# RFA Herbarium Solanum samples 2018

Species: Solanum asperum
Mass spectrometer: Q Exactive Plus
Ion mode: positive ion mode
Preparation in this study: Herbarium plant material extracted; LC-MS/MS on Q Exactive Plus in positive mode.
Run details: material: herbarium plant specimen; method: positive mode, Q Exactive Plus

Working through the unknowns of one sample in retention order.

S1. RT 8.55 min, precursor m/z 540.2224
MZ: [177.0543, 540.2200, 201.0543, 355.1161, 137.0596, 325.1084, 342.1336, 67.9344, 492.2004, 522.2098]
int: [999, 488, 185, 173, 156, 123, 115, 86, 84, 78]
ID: Ion formula probably C29H34NO9+. Estimated probability 0.76.
Peaks: 540.2200: C29H34NO9+ precursor | 492.2004: C28H30NO7+ | 342.1336: C19H20NO5+ | 201.0543: C12H9O3+ | 177.0543: C10H9O3+ | 137.0596: C8H9O2+

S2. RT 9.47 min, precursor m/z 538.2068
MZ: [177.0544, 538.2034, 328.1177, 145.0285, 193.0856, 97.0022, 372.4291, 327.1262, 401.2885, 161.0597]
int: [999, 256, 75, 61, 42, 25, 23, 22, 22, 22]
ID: Ion formula probably C29H32NO9+. Estimated probability 0.81.
Peaks: 538.2034: C29H32NO9+ precursor | 328.1177: C18H18NO5+ | 193.0856: C11H13O3+ | 177.0544: C10H9O3+ | 145.0285: C9H5O2+

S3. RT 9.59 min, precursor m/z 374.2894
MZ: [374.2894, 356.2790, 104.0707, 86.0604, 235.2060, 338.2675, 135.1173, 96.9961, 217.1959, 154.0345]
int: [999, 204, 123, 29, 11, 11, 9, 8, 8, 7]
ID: C20H40NO5+; most likely C20H39NO5 as [M+H]+. No structure assigned. Estimated probability 0.70.
Peaks: 374.2894: C20H40NO5+ precursor | 356.2790: C20H38NO4+ | 135.1173: C10H15+ | 104.0707: C4H10NO2+ | 86.0604: C4H8NO+
Candidates for C20H39NO5 [M+H]+, with the chance of each: O=C(O)CCCNC(=O)CCCCCCCC(O)CCCCCCCO (in silico), p=11% | O=C(O)CCCNC(=O)CCCCCCCCC(O)CCCCCCO (in silico), p=3% | other, p=86%

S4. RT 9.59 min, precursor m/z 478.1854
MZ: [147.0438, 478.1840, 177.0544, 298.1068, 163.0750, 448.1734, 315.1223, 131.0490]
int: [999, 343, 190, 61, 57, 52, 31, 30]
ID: Ion formula probably C27H28NO7+. Estimated probability 0.65.
Peaks: 478.1840: C27H28NO7+ precursor | 298.1068: C17H16NO4+ | 177.0544: C10H9O3+ | 163.0750: C10H11O2+ | 147.0438: C9H7O2+

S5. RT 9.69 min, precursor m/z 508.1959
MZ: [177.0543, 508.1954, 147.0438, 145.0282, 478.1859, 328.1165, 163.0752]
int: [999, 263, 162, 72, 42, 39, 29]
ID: Ion formula probably C28H30NO8+. Estimated probability 0.79.
Peaks: 508.1954: C28H30NO8+ precursor | 478.1859: C27H28NO7+ | 177.0543: C10H9O3+ | 147.0438: C9H7O2+ | 145.0282: C9H5O2+

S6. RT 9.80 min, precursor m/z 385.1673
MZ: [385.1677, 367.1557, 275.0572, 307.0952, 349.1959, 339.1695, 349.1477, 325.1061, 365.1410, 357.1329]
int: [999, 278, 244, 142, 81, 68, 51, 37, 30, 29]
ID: Formula candidates: C20H22FN4O3+ (54% of fragment height). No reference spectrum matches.

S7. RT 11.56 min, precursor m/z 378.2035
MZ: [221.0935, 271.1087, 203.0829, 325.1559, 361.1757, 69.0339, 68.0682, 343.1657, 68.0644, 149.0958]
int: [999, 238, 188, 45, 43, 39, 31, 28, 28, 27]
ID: Ion formula probably C18H33ClNO5+. This ion alone may not settle the call. Estimated probability 0.67.
Peaks: 325.1559: C18H26ClO3+ | 221.0935: C10H18ClO3+ | 203.0829: C10H16ClO2+

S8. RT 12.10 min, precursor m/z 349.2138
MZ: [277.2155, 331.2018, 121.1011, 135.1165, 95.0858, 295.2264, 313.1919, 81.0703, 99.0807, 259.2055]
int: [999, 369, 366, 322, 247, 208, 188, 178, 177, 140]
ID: Mass differences fit 2 H2O to 313.1919. Fragments with one fitting formula: 135.1165 C10H15+, 121.1011 C9H13+, 99.0807 C6H11O+, 95.0858 C7H11+, 81.0703 C6H9+. No confident formula. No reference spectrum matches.

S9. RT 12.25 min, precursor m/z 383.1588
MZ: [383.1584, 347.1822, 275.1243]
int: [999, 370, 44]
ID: Ion formula probably C18H29ClNaO5+. Estimated probability 0.85.
Peaks: 383.1584: C18H29ClNaO5+ precursor | 347.1822: C18H28NaO5+ | 275.1243: C14H20NaO4+

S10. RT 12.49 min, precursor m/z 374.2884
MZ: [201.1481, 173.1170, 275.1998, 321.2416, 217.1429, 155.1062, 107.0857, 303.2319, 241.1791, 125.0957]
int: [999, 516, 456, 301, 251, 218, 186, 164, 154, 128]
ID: C20H40NO5+; most likely C20H36O5 as [M+NH4]+. No structure assigned. Estimated probability 0.89.
Peaks: 321.2416: C20H33O3+ | 303.2319: C20H31O2+ | 275.1998: C18H27O2+ | 241.1791: C14H25O3+ | 217.1429: C11H21O4+ | 201.1481: C11H21O3+ | 173.1170: C9H17O3+ | 155.1062: C9H15O2+ | 125.0957: C8H13O+ | 107.0857: C8H11+

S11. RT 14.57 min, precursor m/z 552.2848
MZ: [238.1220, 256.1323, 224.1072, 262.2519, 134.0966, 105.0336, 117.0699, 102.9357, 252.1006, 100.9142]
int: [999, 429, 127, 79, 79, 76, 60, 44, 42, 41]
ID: C34H38N3O4+; most likely C34H34N2O4 as [M+NH4]+. No structure assigned. Estimated probability 0.83.
Peaks: 256.1323: C16H18NO2+ | 238.1220: C16H16NO+ | 224.1072: C15H14NO+ | 134.0966: C9H12N+ | 117.0699: C9H9+ | 105.0336: C7H5O+
Candidates for C34H34N2O4 [M+NH4]+, with the chance of each: O=C(NC(COC(=O)C(CCCc1ccccc1)NC(=O)c1ccccc1)Cc1ccccc1)c1ccccc1 (in silico), p=14% | other, p=86%

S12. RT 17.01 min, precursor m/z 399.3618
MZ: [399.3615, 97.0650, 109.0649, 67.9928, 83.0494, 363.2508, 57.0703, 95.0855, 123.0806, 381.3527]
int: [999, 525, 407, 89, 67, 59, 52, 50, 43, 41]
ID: [M+H]+ of C28H46O; best candidate, uncertain: campest-4-en-3-one, CC(C)C(C)CCC(C)C1CCC2C3CCC4=CC(=O)CCC4(C)C3CCC12C. Class: Steroids and steroid derivatives. Estimated probability 0.66.
Peaks: 399.3615: C28H47O+ precursor | 123.0806: C8H11O+ | 109.0649: C7H9O+ | 97.0650: C6H9O+ | 95.0855: C7H11+ | 83.0494: C5H7O+ | 57.0703: C4H9+
Candidates for C28H46O [M+H]+, with the chance of each: campest-4-en-3-one, CC(C)C(C)CCC(C)C1CCC2C3CCC4=CC(=O)CCC4(C)C3CCC12C, p=66% | CCC(C)CCCC(C)C1CCC2C3CCC4=CC(=O)CCC4(C)C3CCC12C, p=3% | other, p=31%

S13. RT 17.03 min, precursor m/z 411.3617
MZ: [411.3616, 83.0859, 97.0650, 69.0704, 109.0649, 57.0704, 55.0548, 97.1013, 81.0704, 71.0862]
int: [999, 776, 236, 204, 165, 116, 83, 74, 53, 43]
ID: [M+H]+ of C29H46O; best candidate, uncertain: Stigmasta-4,22-dien-3-one, CCC(C=CC(C)C1CCC2C3CCC4=CC(=O)CCC4(C)C3CCC12C)C(C)C. Estimated probability 0.58.
Peaks: 411.3616: C29H47O+ precursor | 109.0649: C7H9O+ | 97.1013: C7H13+ | 97.0650: C6H9O+ | 83.0859: C6H11+ | 81.0704: C6H9+ | 71.0862: C5H11+ | 69.0704: C5H9+ | 57.0704: C4H9+ | 55.0548: C4H7+
Candidates for C29H46O [M+H]+, with the chance of each: Stigmasta-4,22-dien-3-one, CCC(C=CC(C)C1CCC2C3CCC4=CC(=O)CCC4(C)C3CCC12C)C(C)C, p=58% | other, p=42%

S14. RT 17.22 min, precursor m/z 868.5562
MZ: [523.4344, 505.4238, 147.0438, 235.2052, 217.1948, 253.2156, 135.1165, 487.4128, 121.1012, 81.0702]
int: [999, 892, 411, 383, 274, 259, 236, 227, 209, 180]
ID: Fragments with one fitting formula: 135.1165 C10H15+, 121.1012 C9H13+, 81.0702 C6H9+. No confident formula. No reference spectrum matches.

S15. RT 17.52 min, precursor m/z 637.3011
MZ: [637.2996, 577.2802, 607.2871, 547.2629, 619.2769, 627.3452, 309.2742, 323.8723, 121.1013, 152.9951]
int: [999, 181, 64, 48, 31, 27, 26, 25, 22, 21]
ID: Mass differences fit C2H4O2 to 577.2802. Fragments with one fitting formula: 121.1013 C9H13+. No confident formula. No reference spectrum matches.
